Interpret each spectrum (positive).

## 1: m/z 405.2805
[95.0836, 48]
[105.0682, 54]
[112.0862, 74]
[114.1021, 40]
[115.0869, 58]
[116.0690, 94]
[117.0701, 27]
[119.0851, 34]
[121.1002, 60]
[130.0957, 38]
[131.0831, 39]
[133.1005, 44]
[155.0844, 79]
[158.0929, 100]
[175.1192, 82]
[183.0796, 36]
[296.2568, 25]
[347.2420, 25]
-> C22H37N4O3+; most likely C22H36N4O3 as [M+H]+. No structure assigned. Likely class: Carboxylic acids and derivatives. Observed at 8.1 min.
Peak assignments: 347.2420: C19H31N4O2+ (C3H6O lost); 296.2568: C18H34NO2+; 183.0796: C13H11O+; 155.0844: C12H11+; 133.1005: C10H13+; 131.0831: C10H11+; 130.0957: C5H12N3O+; 121.1002: C9H13+; 119.0851: C9H11+; 116.0690: C5H10NO2+; 115.0869: C5H11N2O+; 114.1021: C5H12N3+; 112.0862: C5H10N3+; 105.0682: C8H9+; 95.0836: C7H11+

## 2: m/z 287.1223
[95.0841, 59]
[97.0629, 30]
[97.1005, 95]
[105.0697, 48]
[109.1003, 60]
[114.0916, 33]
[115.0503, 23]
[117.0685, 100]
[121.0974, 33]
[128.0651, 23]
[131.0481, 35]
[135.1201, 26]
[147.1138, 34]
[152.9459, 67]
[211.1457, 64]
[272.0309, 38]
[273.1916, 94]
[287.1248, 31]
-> Low-mass fragments fit 97.1005 C7H13+. Observed at 8.1 min.

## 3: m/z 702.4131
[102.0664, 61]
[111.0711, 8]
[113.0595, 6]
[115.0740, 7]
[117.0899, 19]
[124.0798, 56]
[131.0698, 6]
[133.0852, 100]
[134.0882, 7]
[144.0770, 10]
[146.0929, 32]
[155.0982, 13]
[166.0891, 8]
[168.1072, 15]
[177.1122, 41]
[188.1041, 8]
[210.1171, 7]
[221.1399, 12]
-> Not annotated. Observed at 8.2 min.

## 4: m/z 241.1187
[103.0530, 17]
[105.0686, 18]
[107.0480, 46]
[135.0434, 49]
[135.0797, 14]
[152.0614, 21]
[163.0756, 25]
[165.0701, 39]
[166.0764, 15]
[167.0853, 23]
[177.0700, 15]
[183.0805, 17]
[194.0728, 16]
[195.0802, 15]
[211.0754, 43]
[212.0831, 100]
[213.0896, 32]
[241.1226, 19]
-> Ion formula probably C16H17O2+. May be an in-source fragment. Observed at 8.2 min.
Peak assignments: 241.1226: C16H17O2+ (precursor); 213.0896: C14H13O2+ (C2H4 lost); 211.0754: C14H11O2+ (C2H6 lost); 195.0802: C14H11O+ (C2H6O lost); 183.0805: C13H11O+ (C3H6O lost); 177.0700: C14H9+ (C2H8O2 lost); 167.0853: C13H11+ (C3H6O2 lost); 165.0701: C13H9+ (C3H8O2 lost); 163.0756: C10H11O2+ (C6H6 lost); 135.0797: C9H11O+; 135.0434: C8H7O2+; 107.0480: C7H7O+; 105.0686: C8H9+; 103.0530: C8H7+

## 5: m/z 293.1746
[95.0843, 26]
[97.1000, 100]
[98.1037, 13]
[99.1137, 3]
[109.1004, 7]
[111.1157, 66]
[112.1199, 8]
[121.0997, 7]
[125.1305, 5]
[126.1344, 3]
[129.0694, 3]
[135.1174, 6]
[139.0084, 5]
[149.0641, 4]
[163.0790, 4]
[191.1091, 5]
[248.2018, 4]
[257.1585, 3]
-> Ion formula probably C17H25O4+. This scan alone may not settle the call. Observed at 8.2 min.
Peak assignments: 135.1174: C10H15+; 125.1305: C9H17+; 121.0997: C9H13+; 111.1157: C8H15+; 109.1004: C8H13+; 97.1000: C7H13+; 95.0843: C7H11+

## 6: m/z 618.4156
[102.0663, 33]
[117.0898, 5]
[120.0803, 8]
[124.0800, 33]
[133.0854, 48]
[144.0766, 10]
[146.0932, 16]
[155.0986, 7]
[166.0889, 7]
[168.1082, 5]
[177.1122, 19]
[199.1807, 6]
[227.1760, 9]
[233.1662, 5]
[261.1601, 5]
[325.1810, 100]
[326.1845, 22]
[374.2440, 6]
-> C33H56N5O6+; most likely C33H55N5O6 as [M+H]+. No structure assigned. This scan alone may not settle the call. Observed at 8.2 min.
Peak assignments: 374.2440: C21H32N3O3+; 233.1662: C14H21N2O+; 199.1807: C11H23N2O+; 144.0766: C5H10N3O2+; 120.0803: C8H10N+; 117.0898: C6H13O2+; 102.0663: C3H8N3O+

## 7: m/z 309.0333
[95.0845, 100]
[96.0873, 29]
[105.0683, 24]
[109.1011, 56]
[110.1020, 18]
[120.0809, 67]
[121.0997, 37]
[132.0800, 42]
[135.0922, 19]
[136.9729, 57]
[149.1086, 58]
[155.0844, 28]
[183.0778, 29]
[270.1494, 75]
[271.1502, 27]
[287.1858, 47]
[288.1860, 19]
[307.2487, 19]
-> No confident match or formula. Observed at 8.3 min.

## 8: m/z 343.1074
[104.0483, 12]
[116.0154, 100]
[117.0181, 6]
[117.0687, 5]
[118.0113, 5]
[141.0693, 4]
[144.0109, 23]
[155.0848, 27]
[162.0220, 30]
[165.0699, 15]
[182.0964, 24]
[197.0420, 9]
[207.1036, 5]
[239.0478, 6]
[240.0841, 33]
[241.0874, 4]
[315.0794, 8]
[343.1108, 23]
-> Ion formula probably C18H19N2O3S+. Observed at 8.3 min.
Peak assignments: 343.1108: C18H19N2O3S+ (precursor); 315.0794: C16H15N2O3S+ (C2H4 lost); 240.0841: C15H14NS+; 239.0478: C10H11N2O3S+; 197.0420: C13H9S+; 182.0964: C13H12N+; 162.0220: C5H8NO3S+; 155.0848: C12H11+; 144.0109: C5H6NO2S+; 141.0693: C11H9+; 117.0687: C9H9+; 116.0154: C4H6NOS+; 104.0483: C7H6N+

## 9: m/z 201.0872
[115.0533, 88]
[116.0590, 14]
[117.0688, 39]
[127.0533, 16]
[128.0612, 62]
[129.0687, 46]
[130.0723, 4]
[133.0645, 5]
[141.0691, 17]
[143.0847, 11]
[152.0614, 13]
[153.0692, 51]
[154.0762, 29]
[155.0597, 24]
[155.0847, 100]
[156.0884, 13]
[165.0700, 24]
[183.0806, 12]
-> Ion formula probably C13H13O2+. This scan alone may not settle the call. Observed at 8.4 min.
Peak assignments: 183.0806: C13H11O+ (H2O lost); 165.0700: C13H9+ (2 H2O lost); 155.0847: C12H11+ (CH2O2 lost); 153.0692: C12H9+ (CH4O2 lost); 143.0847: C11H11+ (C2H2O2 lost); 141.0691: C11H9+ (C2H4O2 lost); 133.0645: C9H9O+ (C4H4O lost); 129.0687: C10H9+ (C3H4O2 lost); 127.0533: C10H7+ (C3H6O2 lost); 117.0688: C9H9+ (C4H4O2 lost); 115.0533: C9H7+ (C4H6O2 lost)

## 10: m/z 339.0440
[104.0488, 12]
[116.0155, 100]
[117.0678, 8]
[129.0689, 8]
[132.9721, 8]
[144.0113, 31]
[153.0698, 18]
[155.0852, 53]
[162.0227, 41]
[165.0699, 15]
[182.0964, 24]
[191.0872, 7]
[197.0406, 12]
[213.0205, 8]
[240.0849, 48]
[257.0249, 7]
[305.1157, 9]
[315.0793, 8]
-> Composition C16H12NaO7+; not identified further. Another ion of the same compound would help confirm this. Much of the strong signal is not assigned to this ion. Observed at 8.4 min.

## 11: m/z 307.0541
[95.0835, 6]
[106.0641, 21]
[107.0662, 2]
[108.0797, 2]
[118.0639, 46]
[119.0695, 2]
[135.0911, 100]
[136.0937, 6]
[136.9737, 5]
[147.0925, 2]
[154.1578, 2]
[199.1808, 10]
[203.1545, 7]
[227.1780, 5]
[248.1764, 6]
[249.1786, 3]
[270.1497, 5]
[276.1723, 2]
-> Formula candidates: C13H11N2O7+ 0.44. Observed at 8.5 min.

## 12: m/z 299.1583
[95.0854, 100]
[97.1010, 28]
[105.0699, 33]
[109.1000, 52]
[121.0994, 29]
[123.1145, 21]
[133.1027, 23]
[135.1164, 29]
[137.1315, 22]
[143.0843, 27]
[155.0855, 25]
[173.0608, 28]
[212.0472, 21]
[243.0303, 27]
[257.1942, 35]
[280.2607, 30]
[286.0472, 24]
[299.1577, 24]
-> Low-mass fragments fit 97.1010 C7H13+. Observed at 8.5 min.

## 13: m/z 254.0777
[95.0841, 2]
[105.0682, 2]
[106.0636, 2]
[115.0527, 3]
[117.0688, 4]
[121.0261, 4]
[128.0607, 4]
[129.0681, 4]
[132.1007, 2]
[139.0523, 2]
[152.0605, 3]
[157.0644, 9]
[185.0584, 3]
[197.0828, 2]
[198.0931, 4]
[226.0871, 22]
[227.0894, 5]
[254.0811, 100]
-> Reads as calcium adduct ion (CaC9H19O4Na+). Observed at 8.7 min.

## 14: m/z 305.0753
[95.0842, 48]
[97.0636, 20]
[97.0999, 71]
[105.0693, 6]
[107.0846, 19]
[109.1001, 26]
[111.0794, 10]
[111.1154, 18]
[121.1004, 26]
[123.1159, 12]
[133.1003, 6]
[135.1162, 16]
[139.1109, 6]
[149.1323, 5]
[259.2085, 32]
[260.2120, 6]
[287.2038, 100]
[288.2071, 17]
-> Low-mass fragments fit 149.1323 C11H17+, 111.1154 C8H15+, 97.0999 C7H13+. Observed at 8.7 min.

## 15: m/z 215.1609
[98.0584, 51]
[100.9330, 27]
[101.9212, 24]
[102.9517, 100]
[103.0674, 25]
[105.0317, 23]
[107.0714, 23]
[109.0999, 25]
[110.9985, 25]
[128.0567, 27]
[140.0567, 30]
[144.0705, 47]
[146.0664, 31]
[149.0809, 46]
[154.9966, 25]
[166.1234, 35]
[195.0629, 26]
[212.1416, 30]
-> No confident match or formula. Observed at 8.7 min.

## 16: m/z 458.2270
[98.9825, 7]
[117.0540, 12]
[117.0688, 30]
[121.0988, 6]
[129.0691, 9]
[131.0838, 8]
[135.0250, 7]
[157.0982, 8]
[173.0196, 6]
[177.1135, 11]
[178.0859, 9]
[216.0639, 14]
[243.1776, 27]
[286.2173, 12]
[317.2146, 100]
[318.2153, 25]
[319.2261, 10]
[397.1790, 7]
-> Ion formula probably C22H37NO7P+. Observed at 8.8 min.

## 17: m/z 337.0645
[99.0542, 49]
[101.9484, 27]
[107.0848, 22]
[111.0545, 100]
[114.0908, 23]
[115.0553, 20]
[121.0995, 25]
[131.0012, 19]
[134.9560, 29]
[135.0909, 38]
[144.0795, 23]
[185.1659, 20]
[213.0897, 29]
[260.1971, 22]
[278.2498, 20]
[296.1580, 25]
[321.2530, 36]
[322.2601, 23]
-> Ion formula probably C17H14NaO6+. Another ion of the same compound would help confirm this. Much of the strong signal is not assigned to this ion. Observed at 8.9 min.

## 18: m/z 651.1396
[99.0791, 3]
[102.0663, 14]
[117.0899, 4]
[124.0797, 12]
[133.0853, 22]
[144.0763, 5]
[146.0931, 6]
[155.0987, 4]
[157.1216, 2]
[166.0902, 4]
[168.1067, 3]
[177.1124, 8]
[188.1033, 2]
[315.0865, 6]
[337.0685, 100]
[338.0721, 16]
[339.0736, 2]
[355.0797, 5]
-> Ion formula probably C34H28NaO12+. Observed at 9.0 min.
Peak assignments: 315.0865: C17H15O6+; 133.0853: C6H13O3+

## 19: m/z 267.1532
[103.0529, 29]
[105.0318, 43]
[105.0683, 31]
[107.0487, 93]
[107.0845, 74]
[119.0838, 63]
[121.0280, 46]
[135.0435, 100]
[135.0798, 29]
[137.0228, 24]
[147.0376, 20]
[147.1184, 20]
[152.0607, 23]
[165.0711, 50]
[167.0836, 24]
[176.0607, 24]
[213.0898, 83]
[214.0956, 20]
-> Not annotated. Observed at 9.2 min.

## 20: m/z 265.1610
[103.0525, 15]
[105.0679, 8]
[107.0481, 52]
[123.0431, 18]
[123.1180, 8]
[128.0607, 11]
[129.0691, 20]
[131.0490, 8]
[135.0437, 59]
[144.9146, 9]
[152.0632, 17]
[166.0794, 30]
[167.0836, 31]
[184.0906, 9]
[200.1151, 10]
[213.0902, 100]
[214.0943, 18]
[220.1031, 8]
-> Low-mass fragments fit 123.1180 C9H15+. Observed at 9.3 min.

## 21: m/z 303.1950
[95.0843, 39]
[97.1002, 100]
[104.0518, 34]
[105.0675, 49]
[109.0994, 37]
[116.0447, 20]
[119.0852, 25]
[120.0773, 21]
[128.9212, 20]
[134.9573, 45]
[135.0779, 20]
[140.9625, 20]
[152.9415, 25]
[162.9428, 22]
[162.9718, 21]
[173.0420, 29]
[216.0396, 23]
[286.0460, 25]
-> Low-mass fragments fit 97.1002 C7H13+. Observed at 9.4 min.

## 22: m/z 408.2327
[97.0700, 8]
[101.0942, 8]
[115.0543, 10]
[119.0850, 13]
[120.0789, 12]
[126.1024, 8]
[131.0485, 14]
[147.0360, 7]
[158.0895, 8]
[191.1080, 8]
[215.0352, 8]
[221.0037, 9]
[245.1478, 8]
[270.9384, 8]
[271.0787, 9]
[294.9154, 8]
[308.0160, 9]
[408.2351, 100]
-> C20H35NNaO6+; most likely C20H35NO6 as [M+Na]+. No structure assigned. Another ion of the same compound would help confirm this. Observed at 9.4 min.
Peak assignments: 408.2351: C20H35NNaO6+ (precursor); 245.1478: C14H22NaO2+; 131.0485: C9H7O+; 119.0850: C9H11+; 115.0543: C9H7+; 101.0942: C6H13O+

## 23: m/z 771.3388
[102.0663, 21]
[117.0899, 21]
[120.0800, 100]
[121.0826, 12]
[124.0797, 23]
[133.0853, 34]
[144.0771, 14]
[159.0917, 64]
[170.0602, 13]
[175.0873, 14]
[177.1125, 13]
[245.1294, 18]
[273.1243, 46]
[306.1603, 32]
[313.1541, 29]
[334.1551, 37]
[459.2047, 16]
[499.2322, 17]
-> C44H47N6O7+; most likely C44H46N6O7 as [M+H]+. No structure assigned. Observed at 9.4 min.
Chance of each structure for C44H46N6O7 [M+H]+: CC(=O)NC1C(=O)NC(Cc2ccccc2)C(=O)NC(Cc2c[nH]c3ccccc23)C(=O)NC(Cc2ccccc2)C(=O)NC(Cc2ccccc2)C(=O)OC1C (in silico) (0.13); something else (0.87)
Peak assignments: 306.1603: C19H20N3O+; 175.0873: C10H11N2O+; 170.0602: C11H8NO+; 159.0917: C10H11N2+; 120.0800: C8H10N+; 117.0899: C6H13O2+; 102.0663: C3H8N3O+

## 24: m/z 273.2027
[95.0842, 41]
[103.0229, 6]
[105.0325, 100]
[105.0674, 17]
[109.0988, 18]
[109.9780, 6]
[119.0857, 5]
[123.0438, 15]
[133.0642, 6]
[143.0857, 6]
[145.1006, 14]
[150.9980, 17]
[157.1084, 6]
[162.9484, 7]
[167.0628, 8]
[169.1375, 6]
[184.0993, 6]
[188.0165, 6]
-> Ion formula probably C15H29O4+. This scan alone may not settle the call. Observed at 9.5 min.
Peak assignments: 145.1006: C11H13+; 143.0857: C11H11+; 133.0642: C9H9O+; 123.0438: C7H7O2+; 119.0857: C9H11+; 109.0988: C8H13+; 105.0674: C8H9+; 105.0325: C7H5O+; 95.0842: C7H11+

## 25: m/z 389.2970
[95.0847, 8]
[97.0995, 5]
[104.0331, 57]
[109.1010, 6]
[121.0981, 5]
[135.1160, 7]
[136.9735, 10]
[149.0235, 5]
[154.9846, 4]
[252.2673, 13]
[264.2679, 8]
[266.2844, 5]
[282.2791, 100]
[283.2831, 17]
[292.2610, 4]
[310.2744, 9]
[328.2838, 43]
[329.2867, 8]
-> Formula candidates: C20H41N2O5+ 0.24. Low-mass fragments fit 104.0331 C3H6NO3+, 97.0995 C7H13+. Observed at 9.7 min.

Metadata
Organism: Photorhabdus or Xenorhabdus
Mass spectrometer: impact
Preparation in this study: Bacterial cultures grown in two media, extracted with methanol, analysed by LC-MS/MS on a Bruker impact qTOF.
This injection: extract: methanol; method: Bruker impact qTOF LC-MS/MS; material: bacterial culture extract
Data set: PhotoXeno Thai screen
